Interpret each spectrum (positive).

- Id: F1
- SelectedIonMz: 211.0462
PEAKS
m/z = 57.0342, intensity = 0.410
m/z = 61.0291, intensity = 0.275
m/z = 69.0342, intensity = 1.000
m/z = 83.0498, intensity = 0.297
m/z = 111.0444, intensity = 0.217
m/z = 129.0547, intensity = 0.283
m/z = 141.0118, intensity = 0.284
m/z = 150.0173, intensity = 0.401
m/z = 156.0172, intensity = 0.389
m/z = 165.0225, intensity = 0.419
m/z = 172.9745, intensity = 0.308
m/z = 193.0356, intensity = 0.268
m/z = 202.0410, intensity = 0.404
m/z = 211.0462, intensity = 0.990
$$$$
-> Losses from the precursor: H2O to 193.0356. Fragments with one fitting formula: 129.0547 C6H9O3+, 61.0291 C2H5O2+. Energy setting: 30.

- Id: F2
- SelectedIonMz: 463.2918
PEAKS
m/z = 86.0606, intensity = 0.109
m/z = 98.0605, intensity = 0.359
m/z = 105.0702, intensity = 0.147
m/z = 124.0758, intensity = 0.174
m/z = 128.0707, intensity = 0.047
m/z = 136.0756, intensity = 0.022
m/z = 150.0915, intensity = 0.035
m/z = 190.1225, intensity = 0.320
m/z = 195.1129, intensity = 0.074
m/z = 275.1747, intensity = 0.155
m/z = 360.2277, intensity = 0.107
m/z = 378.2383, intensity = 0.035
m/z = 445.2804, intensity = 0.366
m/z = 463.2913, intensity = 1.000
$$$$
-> Fragments with one fitting formula: 150.0915 C9H12NO+, 128.0707 C6H10NO2+, 124.0758 C7H10NO+, 105.0702 C8H9+, 98.0605 C5H8NO+, 86.0606 C4H8NO+. Energy setting: 30.

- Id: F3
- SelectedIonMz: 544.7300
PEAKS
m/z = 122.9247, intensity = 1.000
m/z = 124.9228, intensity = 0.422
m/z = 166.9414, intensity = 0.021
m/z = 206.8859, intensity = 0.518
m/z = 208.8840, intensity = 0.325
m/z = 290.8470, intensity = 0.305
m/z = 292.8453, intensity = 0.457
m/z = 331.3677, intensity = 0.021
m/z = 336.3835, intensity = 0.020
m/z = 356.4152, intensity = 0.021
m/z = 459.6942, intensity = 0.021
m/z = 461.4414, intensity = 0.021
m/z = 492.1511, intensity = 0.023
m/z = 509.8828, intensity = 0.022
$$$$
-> Likely inorganic or metal-containing ion. Energy setting: 30.

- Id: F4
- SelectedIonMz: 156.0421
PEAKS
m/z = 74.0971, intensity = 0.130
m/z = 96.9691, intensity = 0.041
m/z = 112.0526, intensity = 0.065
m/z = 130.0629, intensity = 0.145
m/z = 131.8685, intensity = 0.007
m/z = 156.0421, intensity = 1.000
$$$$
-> Losses from the precursor: CO2 to 112.0526, C3H9N to 96.9691. Energy setting: 30.

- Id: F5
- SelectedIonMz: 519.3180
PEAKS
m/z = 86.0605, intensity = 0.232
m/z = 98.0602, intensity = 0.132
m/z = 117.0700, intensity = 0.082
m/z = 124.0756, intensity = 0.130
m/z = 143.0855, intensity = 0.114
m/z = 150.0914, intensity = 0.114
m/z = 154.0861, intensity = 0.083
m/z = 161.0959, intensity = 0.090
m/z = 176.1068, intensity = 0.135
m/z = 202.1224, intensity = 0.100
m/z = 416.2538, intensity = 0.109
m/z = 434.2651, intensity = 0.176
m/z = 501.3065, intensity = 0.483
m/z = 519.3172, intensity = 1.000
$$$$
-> Fragments with one fitting formula: 117.0700 C9H9+, 98.0602 C5H8NO+, 86.0605 C4H8NO+. Energy setting: 30.

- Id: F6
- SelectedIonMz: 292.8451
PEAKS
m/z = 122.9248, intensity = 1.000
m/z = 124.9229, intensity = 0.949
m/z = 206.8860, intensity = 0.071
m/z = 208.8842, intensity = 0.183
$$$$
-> Likely inorganic or metal-containing ion. Energy setting: 30.

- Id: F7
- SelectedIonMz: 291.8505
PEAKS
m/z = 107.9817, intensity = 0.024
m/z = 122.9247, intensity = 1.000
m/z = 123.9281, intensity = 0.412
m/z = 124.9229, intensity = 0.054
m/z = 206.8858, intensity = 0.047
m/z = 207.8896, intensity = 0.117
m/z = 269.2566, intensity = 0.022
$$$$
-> Likely inorganic or metal-containing ion. Energy setting: 30.

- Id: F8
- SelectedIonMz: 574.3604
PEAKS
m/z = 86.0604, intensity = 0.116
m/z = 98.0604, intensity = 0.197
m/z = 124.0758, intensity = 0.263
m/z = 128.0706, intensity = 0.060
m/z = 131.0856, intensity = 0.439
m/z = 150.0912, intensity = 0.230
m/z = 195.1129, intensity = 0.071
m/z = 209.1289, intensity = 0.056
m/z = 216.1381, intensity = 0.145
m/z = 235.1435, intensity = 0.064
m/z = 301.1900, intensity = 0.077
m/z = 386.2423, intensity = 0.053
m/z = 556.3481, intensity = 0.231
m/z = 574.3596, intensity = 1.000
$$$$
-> Fragments with one fitting formula: 128.0706 C6H10NO2+, 124.0758 C7H10NO+, 98.0604 C5H8NO+, 86.0604 C4H8NO+. Energy setting: 30.

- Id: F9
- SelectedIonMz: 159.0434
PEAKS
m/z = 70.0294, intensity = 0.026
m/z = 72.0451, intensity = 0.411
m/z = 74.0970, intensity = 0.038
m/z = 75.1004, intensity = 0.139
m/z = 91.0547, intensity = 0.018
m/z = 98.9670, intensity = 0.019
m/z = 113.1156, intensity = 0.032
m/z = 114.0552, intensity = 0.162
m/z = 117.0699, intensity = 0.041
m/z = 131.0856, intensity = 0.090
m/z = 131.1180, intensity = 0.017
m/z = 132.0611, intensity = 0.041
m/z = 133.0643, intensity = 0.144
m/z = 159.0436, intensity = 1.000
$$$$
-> Not annotated. Energy setting: 30.

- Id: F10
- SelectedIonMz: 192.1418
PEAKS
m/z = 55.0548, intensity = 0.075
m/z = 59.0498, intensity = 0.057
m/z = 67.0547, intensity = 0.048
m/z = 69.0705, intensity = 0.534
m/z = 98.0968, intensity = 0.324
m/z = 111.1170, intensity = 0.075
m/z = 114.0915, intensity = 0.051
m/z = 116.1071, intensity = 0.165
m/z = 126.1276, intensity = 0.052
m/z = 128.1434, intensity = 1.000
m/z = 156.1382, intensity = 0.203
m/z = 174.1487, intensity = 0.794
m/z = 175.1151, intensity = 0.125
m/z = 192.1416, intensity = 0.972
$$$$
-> Best ion formula, uncertain: C9H22NOS+. The call may need more than this one scan. Energy setting: 30.
Possible structures for C9H21NOS [M+H]+ (probability): 35% 8-aminooctyl-methyl-oxidosulfanium, C[S+]([O-])CCCCCCCCN; 65% not listed

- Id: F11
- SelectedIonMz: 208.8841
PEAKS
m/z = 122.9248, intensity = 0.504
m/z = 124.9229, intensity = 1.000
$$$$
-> Likely inorganic or metal-containing ion. Energy setting: 30.

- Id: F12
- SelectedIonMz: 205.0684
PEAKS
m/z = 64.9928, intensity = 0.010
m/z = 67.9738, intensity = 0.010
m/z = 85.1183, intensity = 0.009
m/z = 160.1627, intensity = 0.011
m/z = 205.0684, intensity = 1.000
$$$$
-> The ion is C6H14NaO6+. This ion alone may not settle the call. Energy setting: 30.

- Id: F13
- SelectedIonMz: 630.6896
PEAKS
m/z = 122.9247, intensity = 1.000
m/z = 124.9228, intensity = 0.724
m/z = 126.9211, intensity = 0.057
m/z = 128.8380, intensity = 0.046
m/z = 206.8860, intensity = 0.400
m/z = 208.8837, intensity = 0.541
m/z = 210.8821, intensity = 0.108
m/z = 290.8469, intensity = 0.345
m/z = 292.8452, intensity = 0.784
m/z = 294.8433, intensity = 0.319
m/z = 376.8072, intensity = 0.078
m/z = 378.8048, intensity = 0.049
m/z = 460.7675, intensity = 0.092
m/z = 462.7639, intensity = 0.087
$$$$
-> Likely inorganic or metal-containing ion. Energy setting: 30.

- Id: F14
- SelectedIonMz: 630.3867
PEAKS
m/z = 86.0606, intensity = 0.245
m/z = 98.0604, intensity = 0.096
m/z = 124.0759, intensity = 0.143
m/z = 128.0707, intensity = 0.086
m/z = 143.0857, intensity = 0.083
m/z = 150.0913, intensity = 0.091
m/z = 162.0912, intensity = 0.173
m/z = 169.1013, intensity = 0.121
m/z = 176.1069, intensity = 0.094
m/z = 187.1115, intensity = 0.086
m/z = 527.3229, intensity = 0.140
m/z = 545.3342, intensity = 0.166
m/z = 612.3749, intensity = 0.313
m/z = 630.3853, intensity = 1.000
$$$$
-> Fragments with one fitting formula: 143.0857 C11H11+, 128.0707 C6H10NO2+, 124.0759 C7H10NO+, 98.0604 C5H8NO+, 86.0606 C4H8NO+. Energy setting: 30.

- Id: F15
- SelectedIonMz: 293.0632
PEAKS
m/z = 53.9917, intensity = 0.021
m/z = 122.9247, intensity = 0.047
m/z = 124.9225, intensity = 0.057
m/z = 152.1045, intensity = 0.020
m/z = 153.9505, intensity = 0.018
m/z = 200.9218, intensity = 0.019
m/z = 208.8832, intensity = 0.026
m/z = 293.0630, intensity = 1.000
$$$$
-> Likely inorganic or metal-containing ion. Energy setting: 30.

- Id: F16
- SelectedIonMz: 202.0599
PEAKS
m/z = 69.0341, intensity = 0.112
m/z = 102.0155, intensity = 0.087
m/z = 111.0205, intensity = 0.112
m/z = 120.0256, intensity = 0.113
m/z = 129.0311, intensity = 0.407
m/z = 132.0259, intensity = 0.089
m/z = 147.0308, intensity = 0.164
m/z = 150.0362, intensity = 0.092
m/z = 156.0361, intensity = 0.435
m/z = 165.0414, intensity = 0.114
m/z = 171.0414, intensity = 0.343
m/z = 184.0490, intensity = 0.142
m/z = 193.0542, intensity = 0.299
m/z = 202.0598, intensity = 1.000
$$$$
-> Losses from the precursor: H2O to 184.0490. Fragments with one fitting formula: 69.0341 C4H5O+. Energy setting: 30.

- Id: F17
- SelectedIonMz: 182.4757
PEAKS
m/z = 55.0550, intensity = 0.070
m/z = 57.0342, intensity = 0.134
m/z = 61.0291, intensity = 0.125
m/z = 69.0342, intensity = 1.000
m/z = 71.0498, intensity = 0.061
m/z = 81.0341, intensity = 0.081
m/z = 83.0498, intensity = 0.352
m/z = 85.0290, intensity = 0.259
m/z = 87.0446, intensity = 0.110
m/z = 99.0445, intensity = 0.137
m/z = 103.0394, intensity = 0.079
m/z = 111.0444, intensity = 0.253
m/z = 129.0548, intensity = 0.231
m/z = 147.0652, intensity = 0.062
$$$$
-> Not annotated. Energy setting: 30.

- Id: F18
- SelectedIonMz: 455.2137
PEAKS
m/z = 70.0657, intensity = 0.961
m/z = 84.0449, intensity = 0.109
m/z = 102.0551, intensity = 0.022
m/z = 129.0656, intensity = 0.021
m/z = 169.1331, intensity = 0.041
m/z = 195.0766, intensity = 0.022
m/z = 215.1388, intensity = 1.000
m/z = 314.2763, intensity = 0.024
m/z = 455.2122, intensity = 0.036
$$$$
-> Peaks explained: 84.0449 C4H6NO+, 70.0657 C4H8N+. The ion is C20H31N4O8+. Energy setting: 30.

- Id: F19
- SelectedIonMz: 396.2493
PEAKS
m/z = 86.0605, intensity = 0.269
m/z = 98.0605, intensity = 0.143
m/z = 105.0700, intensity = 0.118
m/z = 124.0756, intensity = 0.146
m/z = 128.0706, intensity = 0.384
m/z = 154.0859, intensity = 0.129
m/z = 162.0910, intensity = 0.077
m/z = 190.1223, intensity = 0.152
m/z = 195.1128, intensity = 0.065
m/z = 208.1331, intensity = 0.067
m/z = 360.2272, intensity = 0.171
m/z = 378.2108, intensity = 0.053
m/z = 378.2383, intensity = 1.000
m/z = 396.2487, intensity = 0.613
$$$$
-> Fragments with one fitting formula: 105.0700 C8H9+, 98.0605 C5H8NO+, 86.0605 C4H8NO+. Energy setting: 30.

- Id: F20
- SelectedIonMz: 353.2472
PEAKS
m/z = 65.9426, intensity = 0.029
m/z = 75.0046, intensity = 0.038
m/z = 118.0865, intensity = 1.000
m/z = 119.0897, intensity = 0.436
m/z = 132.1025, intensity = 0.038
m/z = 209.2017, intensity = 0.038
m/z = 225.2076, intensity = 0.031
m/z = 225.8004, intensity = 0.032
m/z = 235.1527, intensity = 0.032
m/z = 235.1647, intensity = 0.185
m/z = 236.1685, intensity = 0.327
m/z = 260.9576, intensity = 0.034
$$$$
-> Candidate ion formulas, none certain: C16H37N2O4S+, score 0.69. Top candidate: [M+H]+ of C16H36N2O4S. Assuming C16H37N2O4S+: assigned ions: 236.1685 C11H26NO2S+, 118.0865 C5H12NO2+. Energy setting: 30.

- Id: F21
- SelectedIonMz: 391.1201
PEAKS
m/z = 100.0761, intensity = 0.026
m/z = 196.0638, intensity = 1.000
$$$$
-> Best ion formula, uncertain: C12H27N2O8S2+. Energy setting: 30.

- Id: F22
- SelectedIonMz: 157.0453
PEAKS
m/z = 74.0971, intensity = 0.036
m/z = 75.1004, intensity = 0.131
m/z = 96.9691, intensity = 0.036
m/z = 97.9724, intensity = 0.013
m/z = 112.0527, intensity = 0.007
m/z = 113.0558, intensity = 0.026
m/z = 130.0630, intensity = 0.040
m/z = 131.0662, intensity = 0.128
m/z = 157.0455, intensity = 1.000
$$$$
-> Losses from the precursor: CO2 to 113.0558. Energy setting: 30.

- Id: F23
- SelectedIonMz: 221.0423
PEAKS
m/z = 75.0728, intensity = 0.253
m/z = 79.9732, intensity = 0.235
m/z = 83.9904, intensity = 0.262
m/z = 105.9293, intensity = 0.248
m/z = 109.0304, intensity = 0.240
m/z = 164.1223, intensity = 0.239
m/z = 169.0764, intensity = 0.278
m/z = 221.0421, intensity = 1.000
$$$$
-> The ion is C6H14KO6+. This ion alone may not settle the call. Some main peaks are unassigned, so the spectrum may be mixed. Energy setting: 30.

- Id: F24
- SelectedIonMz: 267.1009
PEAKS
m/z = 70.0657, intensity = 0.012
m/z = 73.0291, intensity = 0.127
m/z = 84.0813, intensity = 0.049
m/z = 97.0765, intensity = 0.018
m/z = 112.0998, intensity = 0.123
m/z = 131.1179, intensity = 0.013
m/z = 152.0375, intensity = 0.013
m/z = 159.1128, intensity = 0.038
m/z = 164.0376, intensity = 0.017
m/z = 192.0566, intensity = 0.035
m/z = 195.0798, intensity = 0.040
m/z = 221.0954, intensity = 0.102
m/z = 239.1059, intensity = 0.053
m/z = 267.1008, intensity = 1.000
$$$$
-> Fragment formulas: 221.0954 C8H17N2O3S+, 84.0813 C5H10N+, 73.0291 C3H5O2+. Best ion formula, uncertain: C9H19N2O5S+. Energy setting: 30.

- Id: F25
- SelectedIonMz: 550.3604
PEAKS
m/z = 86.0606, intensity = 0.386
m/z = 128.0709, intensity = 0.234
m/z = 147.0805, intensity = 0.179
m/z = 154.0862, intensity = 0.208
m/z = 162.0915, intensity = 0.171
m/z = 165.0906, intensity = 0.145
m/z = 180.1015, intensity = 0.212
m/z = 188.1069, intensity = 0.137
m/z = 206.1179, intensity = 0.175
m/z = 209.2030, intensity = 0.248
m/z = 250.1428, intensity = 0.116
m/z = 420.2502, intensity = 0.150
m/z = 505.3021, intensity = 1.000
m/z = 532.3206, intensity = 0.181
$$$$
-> Fragments with one fitting formula: 128.0709 C6H10NO2+, 86.0606 C4H8NO+. Energy setting: 30.

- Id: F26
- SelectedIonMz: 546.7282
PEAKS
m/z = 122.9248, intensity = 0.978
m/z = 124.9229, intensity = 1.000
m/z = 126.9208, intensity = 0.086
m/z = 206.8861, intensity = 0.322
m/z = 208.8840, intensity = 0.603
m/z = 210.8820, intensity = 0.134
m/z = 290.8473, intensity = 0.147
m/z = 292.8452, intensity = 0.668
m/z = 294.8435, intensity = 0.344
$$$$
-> Likely inorganic or metal-containing ion. Energy setting: 30.

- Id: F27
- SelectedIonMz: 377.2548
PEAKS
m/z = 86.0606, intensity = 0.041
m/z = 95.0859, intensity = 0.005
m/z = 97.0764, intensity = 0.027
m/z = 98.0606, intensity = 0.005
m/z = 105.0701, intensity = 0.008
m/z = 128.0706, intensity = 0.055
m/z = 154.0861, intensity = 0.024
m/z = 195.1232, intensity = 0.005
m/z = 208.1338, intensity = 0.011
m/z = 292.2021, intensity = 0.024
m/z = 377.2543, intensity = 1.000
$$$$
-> Fragment formulas: 128.0706 C6H10NO2+, 97.0764 C5H9N2+, 86.0606 C4H8NO+. Best ion formula, uncertain: C20H33N4O3+. Energy setting: 30.

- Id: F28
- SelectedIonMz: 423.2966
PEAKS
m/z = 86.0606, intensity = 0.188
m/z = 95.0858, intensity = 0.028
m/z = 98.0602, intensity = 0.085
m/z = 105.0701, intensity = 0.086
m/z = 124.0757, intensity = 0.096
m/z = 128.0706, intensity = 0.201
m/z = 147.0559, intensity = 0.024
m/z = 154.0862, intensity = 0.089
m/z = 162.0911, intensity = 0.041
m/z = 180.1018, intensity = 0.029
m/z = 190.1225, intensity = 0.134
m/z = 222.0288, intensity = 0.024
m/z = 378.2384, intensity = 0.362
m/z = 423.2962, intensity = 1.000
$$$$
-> Fragments with one fitting formula: 105.0701 C8H9+, 98.0602 C5H8NO+, 95.0858 C7H11+, 86.0606 C4H8NO+. Energy setting: 30.

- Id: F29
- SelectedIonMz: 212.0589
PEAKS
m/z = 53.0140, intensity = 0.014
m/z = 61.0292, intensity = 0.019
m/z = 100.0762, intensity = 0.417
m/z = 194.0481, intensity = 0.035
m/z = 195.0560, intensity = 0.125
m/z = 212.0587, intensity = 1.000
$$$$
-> Candidate ion formulas, none certain: C6H14NO5S+, score 0.43. Fragments with one fitting formula: 100.0762 C5H10NO+. Energy setting: 30.
